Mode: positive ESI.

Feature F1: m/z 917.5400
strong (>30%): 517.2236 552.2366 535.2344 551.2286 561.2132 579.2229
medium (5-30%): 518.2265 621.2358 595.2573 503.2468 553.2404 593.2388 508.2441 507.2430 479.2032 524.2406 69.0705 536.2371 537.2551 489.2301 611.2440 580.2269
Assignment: Fragments with one fitting formula: 69.0705 C5H9+. Observed at 648 s.

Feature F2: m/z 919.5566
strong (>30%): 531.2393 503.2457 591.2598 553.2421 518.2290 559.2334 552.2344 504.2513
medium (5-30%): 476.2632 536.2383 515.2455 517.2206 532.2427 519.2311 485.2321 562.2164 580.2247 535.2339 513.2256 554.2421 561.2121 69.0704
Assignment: Fragments with one fitting formula: 69.0704 C5H9+. Observed at 648 s.

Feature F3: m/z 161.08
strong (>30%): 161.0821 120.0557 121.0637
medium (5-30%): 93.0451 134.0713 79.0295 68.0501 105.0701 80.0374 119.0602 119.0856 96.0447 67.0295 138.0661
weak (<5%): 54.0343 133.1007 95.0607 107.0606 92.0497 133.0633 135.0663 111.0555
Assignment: Fragments with one fitting formula: 119.0602 C7H7N2+, 107.0606 C6H7N2+, 96.0447 C5H6NO+, 95.0607 C5H7N2+, 93.0451 C5H5N2+, 92.0497 C6H6N+, 79.0295 C4H3N2+, 68.0501 C4H6N+, 67.0295 C3H3N2+, 54.0343 C3H4N+. Observed at 648 s.

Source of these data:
Species: Euphorbiaceae
Acquired on: Q-Exactive Plus
Preparation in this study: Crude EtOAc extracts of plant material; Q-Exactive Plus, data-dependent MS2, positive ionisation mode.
Method: Q-Exactive Plus, ddMS2, positive mode
Extract: ethyl acetate
Setting: New Caledonia
Material: plant crude extract
Dataset: New Caledonian Euphorbiaceae part1
MassIVE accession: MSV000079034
